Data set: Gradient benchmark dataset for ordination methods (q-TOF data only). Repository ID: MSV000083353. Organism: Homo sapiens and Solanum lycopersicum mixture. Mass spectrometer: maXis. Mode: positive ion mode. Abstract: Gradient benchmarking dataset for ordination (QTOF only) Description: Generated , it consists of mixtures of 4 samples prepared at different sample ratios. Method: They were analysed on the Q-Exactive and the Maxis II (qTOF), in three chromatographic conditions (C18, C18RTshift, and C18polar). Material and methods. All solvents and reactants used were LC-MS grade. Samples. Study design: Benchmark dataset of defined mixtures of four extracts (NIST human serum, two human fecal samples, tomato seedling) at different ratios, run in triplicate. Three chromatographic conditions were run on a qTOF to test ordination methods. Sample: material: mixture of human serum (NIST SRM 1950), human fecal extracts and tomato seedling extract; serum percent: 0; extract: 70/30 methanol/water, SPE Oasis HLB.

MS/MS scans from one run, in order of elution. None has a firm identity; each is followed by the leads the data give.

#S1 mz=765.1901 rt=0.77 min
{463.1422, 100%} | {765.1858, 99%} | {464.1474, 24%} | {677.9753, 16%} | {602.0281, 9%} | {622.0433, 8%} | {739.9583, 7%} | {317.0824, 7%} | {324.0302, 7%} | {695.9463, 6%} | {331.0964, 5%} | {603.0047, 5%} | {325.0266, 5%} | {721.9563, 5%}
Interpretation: Ion formula probably C32H38NaO20+. A better scan would help confirm this. Confidence 0.75.
Chance of each structure for C32H38O20 [M+Na]+: Quercetin 3-O-xylosyl-rutinoside, CC1OC(OCC2OC(Oc3c(-c4ccc(O)c(O)c4)oc4cc(O)cc(O)c4c3=O)C(O)C(O)C2O)C(O)C(OC2OC(CO)C(O)C2O)C1O (0.15); Helicianeoide B, CC1OC(Oc2c(-c3ccc(O)c(O)c3)oc3cc(O)cc(O)c3c2=O)C(OC2OC(COC3OCC(O)C(O)C3O)C(O)C(O)C2O)C(O)C1O (0.09); CC1OC(OCC2OC(Oc3c(-c4ccc(O)c(O)c4)oc4cc(O)cc(O)c4c3=O)C(OC3OCC(O)(CO)C3O)C(O)C2O)C(O)C(O)C1O (0.05); quercetin 3-(2G-xylosylrutinoside), CC1OC(OCC2OC(Oc3c(-c4ccc(O)c(O)c4)oc4cc(O)cc(O)c4c3=O)C(OC3OCC(O)C(O)C3O)C(O)C2O)C(O)C(O)C1O (0.04); camellianoside, CC1OC(OCC2OC(Oc3c(-c4ccc(O)c(O)c4)oc4cc(O)cc(O)c4c3=O)C(O)C(O)C2O)C(O)C(OC2OCC(O)C(O)C2O)C1O (0.03); not listed (0.64)

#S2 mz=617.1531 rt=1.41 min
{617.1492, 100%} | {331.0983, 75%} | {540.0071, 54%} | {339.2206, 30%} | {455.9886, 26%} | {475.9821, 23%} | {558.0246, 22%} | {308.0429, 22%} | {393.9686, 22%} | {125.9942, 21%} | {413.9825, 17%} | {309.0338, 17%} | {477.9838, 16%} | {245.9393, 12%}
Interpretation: kaempferol-3-O-rutinoside, CC1OC(OCC2OC(Oc3c(-c4ccc(O)cc4)oc4cc(O)cc(O)c4c3=O)C(O)C(O)C2O)C(O)C(O)C1O or a close isomer (C27H30O15, [M+Na]+). Likely class: Flavonoids. A better scan would help confirm this. Confidence 0.90.
Chance of each structure for C27H30O15 [M+Na]+: kaempferol-3-O-rutinoside, CC1OC(OCC2OC(Oc3c(-c4ccc(O)cc4)oc4cc(O)cc(O)c4c3=O)C(O)C(O)C2O)C(O)C(O)C1O (0.35); Kaempferol-7-O-neohesperidoside, CC1OC(OC2C(Oc3cc(O)c4c(=O)c(O)c(-c5ccc(O)cc5)oc4c3)OC(CO)C(O)C2O)C(O)C(O)C1O (0.11); Datiscetin-3-O-rutinoside, CC1OC(OCC2OC(Oc3c(-c4ccccc4O)oc4cc(O)cc(O)c4c3=O)C(O)C(O)C2O)C(O)C(O)C1O (0.06); Multiflorin B, CC1OC(Oc2c(-c3ccc(O)cc3)oc3cc(O)cc(O)c3c2=O)C(O)C(O)C1OC1OC(CO)C(O)C(O)C1O (0.04); not listed (0.44)

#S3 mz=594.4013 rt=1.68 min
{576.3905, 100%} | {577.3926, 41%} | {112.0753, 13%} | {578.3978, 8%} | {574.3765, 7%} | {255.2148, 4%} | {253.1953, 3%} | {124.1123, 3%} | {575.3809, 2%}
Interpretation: Ion formula probably C33H56NO8+. Likely class: Steroids and steroid derivatives. Confidence 0.77.
Annotated peaks: 112.0753 = C6H10NO+; 576.3905 = C33H54NO7+ (H2O lost)

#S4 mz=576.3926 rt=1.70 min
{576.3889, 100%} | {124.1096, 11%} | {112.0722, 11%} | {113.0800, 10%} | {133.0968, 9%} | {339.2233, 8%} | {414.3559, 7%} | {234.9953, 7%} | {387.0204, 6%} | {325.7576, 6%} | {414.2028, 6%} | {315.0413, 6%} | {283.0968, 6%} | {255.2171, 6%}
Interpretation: Ion formula probably C33H54NO7+. A better scan would help confirm this.

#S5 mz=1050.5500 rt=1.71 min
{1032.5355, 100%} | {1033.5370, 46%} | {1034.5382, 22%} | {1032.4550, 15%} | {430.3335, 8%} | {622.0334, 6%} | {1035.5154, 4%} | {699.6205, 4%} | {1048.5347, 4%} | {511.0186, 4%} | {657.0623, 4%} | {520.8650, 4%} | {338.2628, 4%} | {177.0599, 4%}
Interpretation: Likely formula C50H83NO22 ([M+H]+, ion C50H84NO22+). Likely class: Steroids and steroid derivatives. A better scan would help confirm this. Confidence 0.90.
Annotated peaks: 430.3335 = C27H44NO3+; 1032.5355 = C50H82NO21+ (H2O lost)
Chance of each structure for C50H83NO22 [M+H]+: Lycoperoside H, CC1CNC2C(C)C3C(CC4C5CCC6CC(OC7OC(CO)C(OC8OC(CO)C(O)C(OC9OCC(O)C(O)C9O)C8OC8OC(CO)C(O)C(O)C8O)C(O)C7O)CCC6(C)C5CCC43C)OC2(O)C1 (0.15); CC1CNC2(OC3CC4C5CCC6CC(OC7OC(CO)C(OC8OC(CO)C(O)C(OC9OCC(O)C(O)C9O)C8OC8OC(CO)C(O)C(O)C8O)C(O)C7O)CCC6(C)C5CCC4(C)C3C2C)C(O)C1 (in silico) (0.12); not listed (0.73)

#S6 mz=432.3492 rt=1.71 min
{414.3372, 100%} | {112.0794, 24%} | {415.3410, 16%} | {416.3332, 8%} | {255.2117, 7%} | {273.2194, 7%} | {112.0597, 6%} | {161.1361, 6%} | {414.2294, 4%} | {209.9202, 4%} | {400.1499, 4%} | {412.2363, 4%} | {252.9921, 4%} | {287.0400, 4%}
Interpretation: [M+H]+ of C27H45NO3; a weak lead is CC1CNC2C(C)C3C(CC4C5CCC6CC(O)CCC6(C)C5CCC43C)OC2(O)C1 or something close to it. Likely class: Steroids and steroid derivatives. Confidence 0.51.
Annotated peaks: 255.2117 = C19H27+; 273.2194 = C19H29O+; 414.3372 = C27H44NO2+ (H2O lost)
Chance of each structure for C27H45NO3 [M+H]+: CC1CNC2C(C)C3C(CC4C5CCC6CC(O)CCC6(C)C5CCC43C)OC2(O)C1 (0.18); CC1CNC2(CC1O)OC1CC3C4CCC5CC(O)CCC5(C)C4CCC3(C)C1C2C (0.06); Peimine, CC1CCC2N(C1)CC1C3CC4C(CC(O)C5CC(O)CCC54C)C3CCC1C2(C)O (0.03); not listed (0.73)

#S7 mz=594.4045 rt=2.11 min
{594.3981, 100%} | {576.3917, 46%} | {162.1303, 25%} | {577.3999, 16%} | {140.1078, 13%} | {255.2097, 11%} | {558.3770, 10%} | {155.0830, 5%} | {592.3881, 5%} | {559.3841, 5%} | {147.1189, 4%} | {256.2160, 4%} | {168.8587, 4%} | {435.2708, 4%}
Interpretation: Likely formula C33H55NO8 ([M+H]+, ion C33H56NO8+). Likely class: Steroids and steroid derivatives. Confidence 0.88.
Annotated peaks: 140.1078 = C8H14NO+; 255.2097 = C19H27+; 435.2708 = C25H39O6+; 558.3770 = C33H52NO6+ (2 H2O lost); 576.3917 = C33H54NO7+ (H2O lost); 594.3981 = precursor

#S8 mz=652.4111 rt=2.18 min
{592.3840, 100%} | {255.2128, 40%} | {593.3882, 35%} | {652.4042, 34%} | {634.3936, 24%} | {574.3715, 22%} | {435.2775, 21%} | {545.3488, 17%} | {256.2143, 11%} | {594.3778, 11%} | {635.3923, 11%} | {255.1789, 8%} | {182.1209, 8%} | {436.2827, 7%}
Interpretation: Likely formula C35H57NO10 ([M+H]+, ion C35H58NO10+). A better scan would help confirm this. Confidence 0.71.
Annotated peaks: 255.2128 = C19H27+; 435.2775 = C25H39O6+; 545.3488 = C32H49O7+; 574.3715 = C33H52NO7+ (C2H6O3 lost); 592.3840 = C33H54NO8+ (C2H4O2 lost); 634.3936 = C35H56NO9+ (H2O lost); 652.4042 = precursor
Chance of each structure for C35H57NO10 [M+H]+: CC(=O)OC1CC(CO)CNC12OC1CC3C4CCC5CC(OC6OC(CO)C(O)C(O)C6O)CCC5(C)C4CCC3(C)C1C2C (in silico) (0.13); not listed (0.87)

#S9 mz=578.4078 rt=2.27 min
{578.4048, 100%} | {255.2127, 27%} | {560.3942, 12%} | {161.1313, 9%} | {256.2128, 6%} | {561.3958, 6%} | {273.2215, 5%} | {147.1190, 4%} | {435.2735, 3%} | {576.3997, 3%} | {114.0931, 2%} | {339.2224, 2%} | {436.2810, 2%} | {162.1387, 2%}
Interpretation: Likely formula C33H55NO7 ([M+H]+, ion C33H56NO7+). Likely class: Steroids and steroid derivatives. A better scan would help confirm this. Confidence 0.74.
Annotated peaks: 114.0931 = C6H12NO+; 161.1313 = C12H17+; 255.2127 = C19H27+; 273.2215 = C19H29O+; 435.2735 = C25H39O6+; 560.3942 = C33H54NO6+ (H2O lost)
Chance of each structure for C33H55NO7 [M+H]+: CC1CCC2(NC1)OC1CC3C4CCC5CC(OC6OC(CO)C(O)C(O)C6O)CCC5(C)C4CCC3(C)C1C2C (0.33); Capsicastrine, CC1CCC(C(C)C2C(O)CC3C4CC=C5CC(OC6OC(CO)C(O)C(O)C6O)CCC5(C)C4CCC32C)NC1 (0.14); not listed (0.53)

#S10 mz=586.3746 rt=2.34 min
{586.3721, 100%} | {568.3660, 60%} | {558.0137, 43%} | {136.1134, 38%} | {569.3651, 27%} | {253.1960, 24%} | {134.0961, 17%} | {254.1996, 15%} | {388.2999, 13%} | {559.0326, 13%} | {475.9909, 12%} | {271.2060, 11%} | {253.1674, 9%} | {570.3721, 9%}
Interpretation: Likely formula C34H51NO7 ([M+H]+, ion C34H52NO7+). A better scan would help confirm this. Confidence 0.72.
Annotated peaks: 134.0961 = C9H12N+; 136.1134 = C9H14N+; 253.1960 = C19H25+; 271.2060 = C19H27O+; 388.2999 = C28H38N+; 568.3660 = C34H50NO6+ (H2O lost); 586.3721 = precursor

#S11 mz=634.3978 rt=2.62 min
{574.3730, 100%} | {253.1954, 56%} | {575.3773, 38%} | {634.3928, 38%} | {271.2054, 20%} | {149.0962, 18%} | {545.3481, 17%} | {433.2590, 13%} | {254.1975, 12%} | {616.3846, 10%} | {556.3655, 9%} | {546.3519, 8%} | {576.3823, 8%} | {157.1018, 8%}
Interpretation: Likely formula C35H55NO9 ([M+H]+, ion C35H56NO9+). Likely class: Steroids and steroid derivatives. A better scan would help confirm this. Confidence 0.87.
Annotated peaks: 149.0962 = C10H13O+; 157.1018 = C12H13+; 253.1954 = C19H25+; 271.2054 = C19H27O+; 433.2590 = C25H37O6+; 545.3481 = C32H49O7+ (C3H7NO2 lost); 556.3655 = C33H50NO6+ (C2H6O3 lost); 574.3730 = C33H52NO7+ (C2H4O2 lost); 616.3846 = C35H54NO8+ (H2O lost); 634.3928 = precursor
Chance of each structure for C35H55NO9 [M+H]+: CC(=O)OC1CC(C)CNC12OC1CC3C4CC=C5CC(OC6OC(CO)C(O)C(O)C6O)CCC5(C)C4CCC3(C)C1C2C (in silico) (0.16); not listed (0.84)

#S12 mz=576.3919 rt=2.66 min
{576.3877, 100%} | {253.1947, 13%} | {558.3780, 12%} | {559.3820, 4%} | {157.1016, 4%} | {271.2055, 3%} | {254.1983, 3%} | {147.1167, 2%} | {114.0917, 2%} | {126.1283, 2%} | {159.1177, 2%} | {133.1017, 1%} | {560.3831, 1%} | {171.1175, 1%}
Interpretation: [M+H]+ of C33H53NO7; a weak lead is 3beta-{O-glucopyranosyloxy}-22alphaN-spirosol-5-ene, CC1CCC2(NC1)OC1CC3C4CC=C5CC(OC6OC(CO)C(O)C(O)C6O)CCC5(C)C4CCC3(C)C1C2C or something close to it. Confidence 0.51.
Annotated peaks: 114.0917 = C6H12NO+; 126.1283 = C8H16N+; 133.1017 = C10H13+; 147.1167 = C11H15+; 157.1016 = C12H13+; 159.1177 = C12H15+; 171.1175 = C13H15+; 253.1947 = C19H25+; 271.2055 = C19H27O+; 558.3780 = C33H52NO6+ (H2O lost); 576.3877 = precursor
Chance of each structure for C33H53NO7 [M+H]+: 3beta-{O-glucopyranosyloxy}-22alphaN-spirosol-5-ene, CC1CCC2(NC1)OC1CC3C4CC=C5CC(OC6OC(CO)C(O)C(O)C6O)CCC5(C)C4CCC3(C)C1C2C (0.51); not listed (0.49)

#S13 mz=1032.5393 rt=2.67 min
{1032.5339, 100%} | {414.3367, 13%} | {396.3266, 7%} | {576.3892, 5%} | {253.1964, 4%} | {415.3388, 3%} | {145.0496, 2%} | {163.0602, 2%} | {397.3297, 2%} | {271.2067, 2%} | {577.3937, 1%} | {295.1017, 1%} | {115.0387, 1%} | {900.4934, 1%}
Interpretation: [M+H]+ of C50H81NO21; a weak lead is CC1CC(O)C2C(C)C3C(CC4C5CC=C6CC(OC7OC(CO)C(OC8OC(CO)C(O)C(OC9OCC(O)C(O)C9O)C8OC8OC(CO)C(O)C(O)C8O)C(O)C7O)CCC6(C)C5CCC43C)N2C1 or something close to it. Likely class: Steroids and steroid derivatives. Confidence 0.52.
Annotated peaks: 115.0387 = C5H7O3+; 145.0496 = C6H9O4+; 163.0602 = C6H11O5+; 253.1964 = C19H25+; 271.2067 = C19H27O+; 295.1017 = C11H19O9+; 396.3266 = C27H42NO+; 414.3367 = C27H44NO2+; 576.3892 = C33H54NO7+; 900.4934 = C45H74NO17+; 1032.5339 = precursor
Chance of each structure for C50H81NO21 [M+H]+: Dehydrotomatine, CC1CCC2(NC1)OC1CC3C4CC=C5CC(OC6OC(CO)C(OC7OC(CO)C(O)C(OC8OCC(O)C(O)C8O)C7OC7OC(CO)C(O)C(O)C7O)C(O)C6O)CCC5(C)C4CCC3(C)C1C2C (0.29); CC1CCC2(C)C(=NC1)OC1CC3C4CCC5CC(OC6OC(CO)C(OC7OC(CO)C(O)C(OC8OCC(O)C(O)C8O)C7OC7OC(CO)C(O)C(O)C7O)C(O)C6O)CCC5(C)C4CCC3(C)C12 (0.09); CC1CC(O)C2C(C)C3C(CC4C5CC=C6CC(OC7OC(CO)C(OC8OC(CO)C(O)C(OC9OCC(O)C(O)C9O)C8OC8OC(CO)C(O)C(O)C8O)C(O)C7O)CCC6(C)C5CCC43C)N2C1 (0.06); not listed (0.56)

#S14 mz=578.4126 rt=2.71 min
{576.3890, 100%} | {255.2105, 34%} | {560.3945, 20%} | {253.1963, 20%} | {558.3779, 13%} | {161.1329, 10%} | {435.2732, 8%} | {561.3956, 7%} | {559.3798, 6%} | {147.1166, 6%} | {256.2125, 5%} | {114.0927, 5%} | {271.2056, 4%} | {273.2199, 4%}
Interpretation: Likely formula C33H55NO7 ([M+H]+, ion C33H56NO7+).

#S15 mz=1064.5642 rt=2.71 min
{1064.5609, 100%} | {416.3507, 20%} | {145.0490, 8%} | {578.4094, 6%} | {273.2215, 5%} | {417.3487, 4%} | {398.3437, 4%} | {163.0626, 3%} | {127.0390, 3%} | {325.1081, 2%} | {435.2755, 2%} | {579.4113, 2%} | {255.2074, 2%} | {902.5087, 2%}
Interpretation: Ion formula probably C51H84NO22+. What was isolated is the M+2 isotope of that ion. Confidence 0.52.

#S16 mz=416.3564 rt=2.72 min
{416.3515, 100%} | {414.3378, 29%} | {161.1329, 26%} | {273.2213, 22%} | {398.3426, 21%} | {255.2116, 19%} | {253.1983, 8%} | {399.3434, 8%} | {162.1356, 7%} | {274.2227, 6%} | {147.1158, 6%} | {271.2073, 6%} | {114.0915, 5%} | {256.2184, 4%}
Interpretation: Ion formula C27H46NO2+; adduct and structure open. Likely class: Steroids and steroid derivatives. Confidence 1.00.
Annotated peaks: 114.0915 = C6H12NO+; 147.1158 = C11H15+; 161.1329 = C12H17+; 255.2116 = C19H27+; 271.2073 = C19H27O+; 273.2213 = C19H29O+; 398.3426 = C27H44NO+ (H2O lost); 416.3515 = precursor

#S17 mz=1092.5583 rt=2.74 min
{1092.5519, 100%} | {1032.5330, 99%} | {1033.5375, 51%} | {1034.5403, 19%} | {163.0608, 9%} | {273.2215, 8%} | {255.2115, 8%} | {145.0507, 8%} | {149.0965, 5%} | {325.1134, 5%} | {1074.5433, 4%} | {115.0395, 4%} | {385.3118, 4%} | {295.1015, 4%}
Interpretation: Ion formula probably C52H86NO23+. Confidence 0.53.
Annotated peaks: 145.0507 = C6H9O4+; 149.0965 = C10H13O+; 163.0608 = C6H11O5+; 255.2115 = C19H27+; 273.2215 = C19H29O+; 325.1134 = C12H21O10+; 1032.5330 = C50H82NO21+ (C2H4O2 lost); 1074.5433 = C52H84NO22+ (H2O lost); 1092.5519 = precursor
Chance of each structure for C52H85NO23 [M+H]+: CC(=O)OC1CC(C)CNC12OC1CC3C4CCC5CC(OC6OC(CO)C(OC7OC(CO)C(O)C(OC8OCC(O)C(O)C8O)C7OC7OC(CO)C(O)C(O)C7O)C(O)C6O)CCC5(C)C4CCC3(C)C1C2C (0.40); not listed (0.60)

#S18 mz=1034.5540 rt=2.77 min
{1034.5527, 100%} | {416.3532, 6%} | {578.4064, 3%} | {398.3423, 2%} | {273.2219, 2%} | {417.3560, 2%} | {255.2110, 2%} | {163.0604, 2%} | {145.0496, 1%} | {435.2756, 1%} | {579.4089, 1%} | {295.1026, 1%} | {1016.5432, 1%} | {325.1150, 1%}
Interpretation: Likely Tomatine, CC1CCC2(NC1)OC1CC3C4CCC5CC(OC6OC(CO)C(OC7OC(CO)C(O)C(OC8OCC(O)C(O)C8O)C7OC7OC(CO)C(O)C(O)C7O)C(O)C6O)CCC5(C)C4CCC3(C)C1C2C or a close isomer (C50H83NO21, [M+H]+). Likely class: Steroids and steroid derivatives. Confidence 0.89.
Annotated peaks: 145.0496 = C6H9O4+; 163.0604 = C6H11O5+; 255.2110 = C19H27+; 273.2219 = C19H29O+; 295.1026 = C11H19O9+; 398.3423 = C27H44NO+; 416.3532 = C27H46NO2+; 435.2756 = C25H39O6+; 578.4064 = C33H56NO7+; 1016.5432 = C50H82NO20+ (H2O lost); 1034.5527 = precursor
Chance of each structure for C50H83NO21 [M+H]+: Tomatine, CC1CCC2(NC1)OC1CC3C4CCC5CC(OC6OC(CO)C(OC7OC(CO)C(O)C(OC8OCC(O)C(O)C8O)C7OC7OC(CO)C(O)C(O)C7O)C(O)C6O)CCC5(C)C4CCC3(C)C1C2C (0.89); CC1CCC2(NC1)OC1CC3C4CCC5CC(OC6OC(CO)C(OC7OC(CO)C(OC8OCC(O)C(O)C8O)C(O)C7OC7OC(CO)C(O)C(O)C7O)C(O)C6O)CCC5(C)C4CCC3(C)C1C2C (0.04); not listed (0.07)

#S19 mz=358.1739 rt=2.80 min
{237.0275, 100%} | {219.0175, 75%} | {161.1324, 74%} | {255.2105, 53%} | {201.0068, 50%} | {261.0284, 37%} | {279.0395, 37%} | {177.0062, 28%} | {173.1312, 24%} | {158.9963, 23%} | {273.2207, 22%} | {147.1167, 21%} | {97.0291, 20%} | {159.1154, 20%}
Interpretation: Probably not a sample metabolite as such: calcium adduct ion, CaC10H30N4O7+. Confidence 0.55.

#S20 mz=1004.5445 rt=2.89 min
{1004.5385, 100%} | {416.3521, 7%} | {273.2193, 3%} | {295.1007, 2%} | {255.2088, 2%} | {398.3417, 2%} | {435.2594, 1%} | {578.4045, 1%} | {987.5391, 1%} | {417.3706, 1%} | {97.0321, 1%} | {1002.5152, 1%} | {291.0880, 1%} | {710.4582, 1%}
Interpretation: Likely formula C49H81NO20 ([M+H]+, ion C49H82NO20+). Confidence 0.75.
Annotated peaks: 255.2088 = C19H27+; 273.2193 = C19H29O+; 291.0880 = C15H15O6+; 295.1007 = C11H19O9+; 398.3417 = C27H44NO+; 416.3521 = C27H46NO2+; 417.3706 = C28H49O2+; 435.2594 = C21H39O9+; 578.4045 = C33H56NO7+; 1004.5385 = precursor

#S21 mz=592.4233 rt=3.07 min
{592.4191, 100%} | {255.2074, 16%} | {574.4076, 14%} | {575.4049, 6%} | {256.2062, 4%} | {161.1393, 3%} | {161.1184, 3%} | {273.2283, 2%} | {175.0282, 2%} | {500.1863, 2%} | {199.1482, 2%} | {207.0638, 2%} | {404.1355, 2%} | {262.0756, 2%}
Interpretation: Ion formula probably C34H58NO7+. A better scan would help confirm this. Confidence 0.79.
Annotated peaks: 161.1184 = C8H17O3+; 199.1482 = C15H19+; 207.0638 = C11H11O4+; 256.2062 = C18H26N+; 574.4076 = C34H56NO6+ (H2O lost); 592.4191 = precursor

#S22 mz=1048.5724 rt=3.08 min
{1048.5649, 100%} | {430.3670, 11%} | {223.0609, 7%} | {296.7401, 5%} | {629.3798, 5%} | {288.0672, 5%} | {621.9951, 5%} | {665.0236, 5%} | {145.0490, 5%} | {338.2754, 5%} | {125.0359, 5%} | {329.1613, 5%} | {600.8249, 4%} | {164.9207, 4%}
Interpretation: Likely formula C51H85NO21 ([M+H]+, ion C51H86NO21+). Likely class: Steroids and steroid derivatives. A better scan would help confirm this. Confidence 0.74.
Annotated peaks: 145.0490 = C6H9O4+; 223.0609 = C11H11O5+; 288.0672 = C18H10NO3+; 329.1613 = C16H25O7+; 430.3670 = C28H48NO2+; 629.3798 = C29H57O14+; 1048.5649 = precursor

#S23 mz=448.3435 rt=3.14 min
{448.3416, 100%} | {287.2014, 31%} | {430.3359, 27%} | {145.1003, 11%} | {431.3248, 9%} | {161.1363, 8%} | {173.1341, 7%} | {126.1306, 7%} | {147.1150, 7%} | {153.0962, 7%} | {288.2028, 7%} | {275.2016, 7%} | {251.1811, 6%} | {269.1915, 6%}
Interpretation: Ion formula C27H46NO4+; adduct and structure open.

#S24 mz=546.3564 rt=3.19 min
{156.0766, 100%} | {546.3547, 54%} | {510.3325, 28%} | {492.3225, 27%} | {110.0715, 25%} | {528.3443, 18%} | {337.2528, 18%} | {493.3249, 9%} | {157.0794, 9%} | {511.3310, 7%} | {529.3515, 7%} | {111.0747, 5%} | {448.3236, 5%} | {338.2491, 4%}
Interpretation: Likely His-CA, CC(CCC(=O)NC(Cc1cnc[nH]1)C(=O)O)C1CCC2C3C(O)CC4CC(O)CCC4(C)C3CC(O)C12C or a close isomer (C30H47N3O6, [M+H]+). Likely class: Steroids and steroid derivatives. Confidence 0.89.
Annotated peaks: 110.0715 = C5H8N3+; 156.0766 = C6H10N3O2+; 337.2528 = C24H33O+; 338.2491 = C23H32NO+; 492.3225 = C30H42N3O3+ (3 H2O lost); 510.3325 = C30H44N3O4+ (2 H2O lost); 528.3443 = C30H46N3O5+ (H2O lost); 546.3547 = precursor
Chance of each structure for C30H47N3O6 [M+H]+: His-CA, CC(CCC(=O)NC(Cc1cnc[nH]1)C(=O)O)C1CCC2C3C(O)CC4CC(O)CCC4(C)C3CC(O)C12C (0.26); CC(CCC(=O)c1ncc(CC(N)C(=O)O)[nH]1)C1CCC2C3C(O)CC4CC(O)CCC4(C)C3CC(O)C12C (0.06); not listed (0.68)

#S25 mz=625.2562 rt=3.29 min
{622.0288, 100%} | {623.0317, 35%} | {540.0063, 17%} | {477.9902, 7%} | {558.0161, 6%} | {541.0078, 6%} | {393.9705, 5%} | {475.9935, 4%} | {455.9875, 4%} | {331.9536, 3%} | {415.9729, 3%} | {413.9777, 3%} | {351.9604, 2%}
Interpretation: Ion formula probably C36H37N2O8+. Much of the strong signal is not assigned to this ion.

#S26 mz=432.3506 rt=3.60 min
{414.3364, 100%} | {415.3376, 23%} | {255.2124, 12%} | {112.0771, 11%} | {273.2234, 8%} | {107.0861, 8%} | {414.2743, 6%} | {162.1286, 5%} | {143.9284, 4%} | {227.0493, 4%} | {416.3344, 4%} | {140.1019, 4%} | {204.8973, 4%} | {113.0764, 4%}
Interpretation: [M+H]+ of C27H45NO3; a weak lead is CC1CNC2C(C)C3C(CC4C5CCC6CC(O)CCC6(C)C5CCC43C)OC2(O)C1 or something close to it. Likely class: Steroids and steroid derivatives. Confidence 0.50.
Annotated peaks: 107.0861 = C8H11+; 112.0771 = C6H10NO+; 162.1286 = C11H16N+; 255.2124 = C19H27+; 273.2234 = C19H29O+; 414.3364 = C27H44NO2+ (H2O lost)
Chance of each structure for C27H45NO3 [M+H]+: CC1CNC2C(C)C3C(CC4C5CCC6CC(O)CCC6(C)C5CCC43C)OC2(O)C1 (0.23); CC1CNC2(CC1O)OC1CC3C4CCC5CC(O)CCC5(C)C4CCC3(C)C1C2C (0.06); Peimine, CC1CCC2N(C1)CC1C3CC4C(CC(O)C5CC(O)CCC54C)C3CCC1C2(C)O (0.03); not listed (0.68)

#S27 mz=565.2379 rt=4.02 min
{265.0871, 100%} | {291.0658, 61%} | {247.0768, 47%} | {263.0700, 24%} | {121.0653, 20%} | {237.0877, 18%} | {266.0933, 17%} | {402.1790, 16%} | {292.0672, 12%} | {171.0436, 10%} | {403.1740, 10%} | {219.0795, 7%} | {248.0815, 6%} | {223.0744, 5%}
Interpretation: [M+H]+ of C34H32N2O6; a weak lead is O=C(C=Cc1ccc2c(c1)C(C(=O)NCCc1ccc(O)cc1)C(c1ccc(O)cc1)O2)NCCc1ccc(O)cc1 or something close to it. Likely class: 2-arylbenzofuran flavonoids. Confidence 0.52.
Annotated peaks: 121.0653 = C8H9O+; 171.0436 = C11H7O2+; 219.0795 = C16H11O+; 223.0744 = C15H11O2+; 237.0877 = C11H13N2O4+; 247.0768 = C17H11O2+; 263.0700 = C17H11O3+; 265.0871 = C17H13O3+; 291.0658 = C18H11O4+
Chance of each structure for C34H32N2O6 [M+H]+: O=C(C=Cc1ccc2c(c1)C(C(=O)NCCc1ccc(O)cc1)C(c1ccc(O)cc1)O2)NCCc1ccc(O)cc1 (0.44); not listed (0.56)

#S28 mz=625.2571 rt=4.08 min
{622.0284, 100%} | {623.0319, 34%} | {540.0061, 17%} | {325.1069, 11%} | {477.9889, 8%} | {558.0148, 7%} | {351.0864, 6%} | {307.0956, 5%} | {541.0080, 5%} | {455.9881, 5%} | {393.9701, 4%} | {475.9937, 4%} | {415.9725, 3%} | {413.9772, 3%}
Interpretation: Ion formula probably C36H37N2O8+. Much of the strong signal is not assigned to this ion.

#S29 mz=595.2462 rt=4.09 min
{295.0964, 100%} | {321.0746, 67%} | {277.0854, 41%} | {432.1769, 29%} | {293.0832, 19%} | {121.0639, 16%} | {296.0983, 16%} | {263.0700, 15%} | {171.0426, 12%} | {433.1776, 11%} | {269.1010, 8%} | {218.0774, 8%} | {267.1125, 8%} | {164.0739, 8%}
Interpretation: Tentatively COc1cc(C2Oc3ccc(C=CC(=O)NCCc4ccc(O)cc4)cc3C2C(=O)NCCc2ccc(O)cc2)ccc1O (C35H34N2O7, [M+H]+). Likely class: 2-arylbenzofuran flavonoids. Confidence 0.65.
Annotated peaks: 121.0639 = C8H9O+; 171.0426 = C11H7O2+; 263.0700 = C17H11O3+; 267.1125 = C16H15N2O2+; 269.1010 = C13H17O6+; 277.0854 = C18H13O3+; 295.0964 = C18H15O4+
Chance of each structure for C35H34N2O7 [M+H]+: COc1cc(C2Oc3ccc(C=CC(=O)NCCc4ccc(O)cc4)cc3C2C(=O)NCCc2ccc(O)cc2)ccc1O (0.65); COc1cc(C=CC(=O)NCCc2ccc(O)cc2)cc2c1OC(c1ccc(O)cc1)C2C(=O)NCCc1ccc(O)cc1 (in silico) (0.04); not listed (0.31)
